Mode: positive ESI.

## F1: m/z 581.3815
strong (>30%): 95.0850 [C7H11+] 57.0698 [C4H9+] 71.0851 [C5H11+] 85.1005 [C6H13+] 69.0691 [C5H9+] 196.0856 109.0957 115.0524 173.0606 [C11H9O2+] 159.0805 [C11H11O+] 83.0484 [C5H7O+]
medium (5-30%): 113.0935 335.2002 [C23H27O2+] 201.0887 97.0999 123.1133 267.1721 199.1469 55.0527 83.0835 207.1132 263.1389 343.1505 367.2272 [C24H31O3+] 251.1401 161.0565 328.9597 342.9897 269.1513 173.1354 315.1548 241.0814 139.0744 [C8H11O2+] 390.2439 581.3810 [C36H53O6+ (precursor)] 449.3261 [C27H45O5+]
Result: Ion formula probably C36H53O6+. This scan alone may not settle the call. Elutes at 14.9 min.

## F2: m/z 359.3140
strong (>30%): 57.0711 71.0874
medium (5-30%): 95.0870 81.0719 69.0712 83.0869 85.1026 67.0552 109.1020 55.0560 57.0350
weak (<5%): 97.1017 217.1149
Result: Composition C21H43O4+; not identified further. This scan alone may not settle the call. Elutes at 14.8 min.

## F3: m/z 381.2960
strong (>30%): 55.0552 [C4H7+] 121.0997 105.0702 [C8H9+] 159.1160 [C12H15+] 381.2969 [C21H42NaO4+ (precursor)]
medium (5-30%): 252.9799 173.0935 358.1995 205.2234 55.0756 320.6733 136.0367
weak (<5%): 159.1594 141.9662
Result: Probably MG 18:0, C21H42O4, as [M+Na]+. This ion alone may not settle the call. Elutes at 14.7 min.

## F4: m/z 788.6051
strong (>30%): 89.0599 [C4H9O2+] 133.0859 [C6H13O3+] 45.0335 [C2H5O+]
medium (5-30%): 177.1117 [C8H17O4+] 85.1013 [C6H13+] 57.0700 [C4H9+] 71.0854 [C5H11+] 788.6078 [C40H86NO13+ (precursor)] 313.3110 [C20H41O2+] 87.0440 [C4H7O2+] 221.1384 [C10H21O5+] 117.0903 [C6H13O2+] 97.1011 [C7H13+] 771.5834 [C40H83O13+] 73.0650 [C4H9O+]
weak (<5%): 131.0701 [C6H11O3+] 175.0968 [C8H15O4+] 111.1167 [C8H15+] 269.2850 [C18H37O+] 357.3364 [C22H45O3+] 99.1168 [C7H15+] 265.1645
Result: Tentatively CCCCCCCCCCCCCCCCOCCOCCOCCOCCOCCOCCOCCOCCOCCOCCOCCOCCO or a related isomer (C40H82O13, [M+NH4]+). Elutes at 14.4 min.
Candidates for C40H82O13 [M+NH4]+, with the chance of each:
  CCCCCCCCCCCCCCCCOCCOCCOCCOCCOCCOCCOCCOCCOCCOCCOCCOCCO: 0.38
  CCCCCCCCC(CCCCCC)COCCOCCOCCOCCOCCOCCOCCOCCOCCOCCOCCOCCO: 0.05
  CCCCCCCCCCCCC(CC)COCCOCCOCCOCCOCCOCCOCCOCCOCCOCCOCCOCCO: 0.04
  not listed: 0.53

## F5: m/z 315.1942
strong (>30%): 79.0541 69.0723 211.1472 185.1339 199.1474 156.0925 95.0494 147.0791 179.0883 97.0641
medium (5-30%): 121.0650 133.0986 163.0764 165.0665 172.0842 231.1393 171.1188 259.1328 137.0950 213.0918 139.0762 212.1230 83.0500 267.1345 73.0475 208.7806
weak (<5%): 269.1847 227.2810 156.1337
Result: Composition C20H27O3+; not identified further. Elutes at 14.5 min.

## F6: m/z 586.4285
strong (>30%): 76.0401 [C2H6NO2+] 228.1595 [C12H22NO3+] 135.1169 [C10H15+] 153.1278 [C10H17O+]
medium (5-30%): 69.0703 [C5H9+] 246.1731 83.0865 [C6H11+] 171.1398 210.1511 55.0188 [C3H3O+] 136.1190
weak (<5%): 229.0835 83.0488 [C5H7O+] 57.0695 79.0537 107.0842 109.0991 182.1514 55.0543
Result: Ion formula probably C32H60NO8+. Elutes at 14.7 min.

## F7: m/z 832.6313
strong (>30%): 89.0603 [C4H9O2+] 133.0864 [C6H13O3+] 177.1122 [C8H17O4+] 832.6353 [C42H90NO14+ (precursor)] 71.0854 [C5H11+]
medium (5-30%): 57.0701 [C4H9+] 85.1008 [C6H13+] 357.3331 313.3092 [C20H41O2+] 221.1373 45.0331 [C2H5O+] 87.0450 [C4H7O2+] 353.2184 [C16H33O8+] 83.0863 [C6H11+] 111.1180 125.1336 815.6149 161.1176 [C8H17O3+] 97.1006 [C7H13+] 117.0918 [C6H13O2+] 223.1677 141.1628 283.1721 131.0673 591.3604 [C26H55O14+]
weak (<5%): 222.1188 269.2858 69.0708 [C5H9+] 115.0755 [C6H11O2+] 151.1124
Result: C42H90NO14+; most likely C42H86O14 as [M+NH4]+. No structure assigned. Elutes at 14.4 min.
Candidates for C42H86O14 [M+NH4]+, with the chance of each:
  CCCCCCCCCCCCCCCCOCCOCCOCCOCCOCCOCCOCCOCCOCCOCCOCCOCCOCCO: 0.49
  not listed: 0.51

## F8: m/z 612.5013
strong (>30%): 89.0593 133.0860 45.0329 [C2H5O+]
medium (5-30%): 71.0851 [C5H11+] 177.1107 57.0697 [C4H9+] 85.1007 [C6H13+] 99.1177 [C7H15+]
weak (<5%): 73.0645 [C4H9O+] 69.0700 [C5H9+] 117.0902 [C6H13O2+] 155.1767 134.0879 97.1011 [C7H13+]
Result: Tentatively CCCCCCCCCCCCCCCCOCCOCCOCCOCCOCCOCCOCCOCCO or a related isomer (C32H66O9, [M+NH4]+). Elutes at 14.8 min.
Candidates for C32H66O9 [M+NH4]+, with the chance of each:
  CCCCCCCCCCCCCCCCOCCOCCOCCOCCOCCOCCOCCOCCO: 0.67
  not listed: 0.33

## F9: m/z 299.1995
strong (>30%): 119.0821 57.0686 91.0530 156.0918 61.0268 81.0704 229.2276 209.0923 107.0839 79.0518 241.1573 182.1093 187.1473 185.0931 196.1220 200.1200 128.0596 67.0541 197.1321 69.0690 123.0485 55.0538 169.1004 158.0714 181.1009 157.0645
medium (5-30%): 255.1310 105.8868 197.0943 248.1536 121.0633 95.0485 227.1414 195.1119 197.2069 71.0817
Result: Ion formula probably C20H27O2+. Elutes at 14.2 min.

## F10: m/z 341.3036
strong (>30%): 57.0333 [C3H5O+] 57.0692 [C4H9+] 71.0856 [C5H11+] 95.0862 [C7H11+] 69.0686
medium (5-30%): 250.9628 263.0674 139.1101 262.1706 73.0553 193.1209 135.1154 114.1315 57.9348 58.0439
weak (<5%): 95.1133 136.0074 135.9581
Result: Composition C21H41O3+; not identified further. This scan alone may not settle the call. Elutes at 14.8 min.

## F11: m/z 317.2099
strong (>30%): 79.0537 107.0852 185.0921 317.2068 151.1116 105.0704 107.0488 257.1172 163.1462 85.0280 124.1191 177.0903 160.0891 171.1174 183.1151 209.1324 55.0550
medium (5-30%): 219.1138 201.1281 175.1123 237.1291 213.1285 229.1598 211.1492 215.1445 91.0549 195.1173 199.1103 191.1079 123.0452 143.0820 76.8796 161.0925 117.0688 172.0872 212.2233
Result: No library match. No formula scored well. Small ions: 171.1174 C13H15+, 107.0852 C8H11+, 105.0704 C8H9+, 91.0549 C7H7+, 85.0280 C4H5O2+, 79.0537 C6H7+. Elutes at 14.4 min.

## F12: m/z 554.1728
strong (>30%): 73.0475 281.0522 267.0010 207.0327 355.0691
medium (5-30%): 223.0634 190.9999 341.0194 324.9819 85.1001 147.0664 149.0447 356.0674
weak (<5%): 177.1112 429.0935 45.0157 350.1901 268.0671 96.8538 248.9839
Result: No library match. No formula scored well. Small ions: 149.0447 C5H9O5+, 147.0664 C7H7N4+. Elutes at 14.5 min.

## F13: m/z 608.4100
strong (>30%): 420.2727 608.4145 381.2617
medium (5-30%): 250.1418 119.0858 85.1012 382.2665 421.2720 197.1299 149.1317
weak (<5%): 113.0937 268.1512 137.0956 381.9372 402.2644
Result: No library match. No formula scored well. Small ions: 119.0858 C9H11+, 85.1012 C6H13+. Elutes at 14.7 min.

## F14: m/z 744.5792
strong (>30%): 45.0335 [C2H5O+] 89.0604 [C4H9O2+] 133.0858 [C6H13O3+] 71.0859 [C5H11+] 57.0700 [C4H9+] 177.1123 [C8H17O4+]
medium (5-30%): 85.1010 [C6H13+] 313.3081 113.1328 [C8H17+] 727.5601 [C38H79O12+] 175.0931 221.1393 [C10H21O5+] 87.0442 [C4H7O2+] 155.1783 99.1154 225.2583 [C16H33+] 83.0850 [C6H11+] 117.0892 153.1632 [C11H21+] 73.0632 621.4988 547.3226 632.3416 357.3391 131.0703 [C6H11O3+] 55.0541 [C4H7+] 415.2519 393.2024
weak (<5%): 156.1837 356.0643 445.3867 90.0615 183.2087 728.5607 532.3146
Result: Tentatively CCCCCCCCCCCCCCCCOCCOCCOCCOCCOCCOCCOCCOCCOCCOCCOCCO or a related isomer (C38H78O12, [M+NH4]+). Elutes at 14.6 min.
Candidates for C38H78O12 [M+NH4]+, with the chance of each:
  CCCCCCCCCCCCCCCCOCCOCCOCCOCCOCCOCCOCCOCCOCCOCCOCCO: 0.44
  not listed: 0.56

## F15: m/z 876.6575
strong (>30%): 89.0606 [C4H9O2+] 133.0868 [C6H13O3+] 876.6605 [C44H94NO15+ (precursor)]
medium (5-30%): 45.0343 [C2H5O+] 177.1127 [C8H17O4+] 71.0864 [C5H11+] 859.6348 [C44H91O15+] 85.1023 161.1176 [C8H17O3+] 117.0919 [C6H13O2+] 313.3126 57.0707 [C4H9+] 73.0658 [C4H9O+] 357.3395 111.1176 [C8H15+] 87.0452 221.1392 [C10H21O5+] 97.1016 [C7H13+]
weak (<5%): 265.1637 [C12H25O6+] 131.0717 309.1917 [C14H29O7+] 269.2844 [C18H37O+] 139.1488 175.0968 860.6387 113.1336
Result: Tentatively CCCCCCCCCCCCCCCCOCCOCCOCCOCCOCCOCCOCCOCCOCCOCCOCCOCCOCCOCCO or a related isomer (C44H90O15, [M+NH4]+). This scan alone may not settle the call. Elutes at 14.2 min.
Candidates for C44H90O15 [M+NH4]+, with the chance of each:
  CCCCCCCCCCCCCCCCOCCOCCOCCOCCOCCOCCOCCOCCOCCOCCOCCOCCOCCOCCO: 0.24
  not listed: 0.76

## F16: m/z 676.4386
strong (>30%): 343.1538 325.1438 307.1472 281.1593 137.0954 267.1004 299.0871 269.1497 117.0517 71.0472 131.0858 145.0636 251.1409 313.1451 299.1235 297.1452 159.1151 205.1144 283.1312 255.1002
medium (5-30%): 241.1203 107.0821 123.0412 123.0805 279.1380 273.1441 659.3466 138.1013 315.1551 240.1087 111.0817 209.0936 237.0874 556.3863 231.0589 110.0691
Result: Ion formula probably C38H62NO9+. This scan alone may not settle the call. Elutes at 14.9 min.

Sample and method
Species: Sandwithia guyanensis
MS platform: 6520 Quadrupole Time-of-Flight LC/MS
Preparation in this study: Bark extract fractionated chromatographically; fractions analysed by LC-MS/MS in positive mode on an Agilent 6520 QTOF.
Sample metadata: material: bark; fraction: F13
Project: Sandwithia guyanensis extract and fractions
Keywords: Sandwithia, Euphorbiaceae
Repository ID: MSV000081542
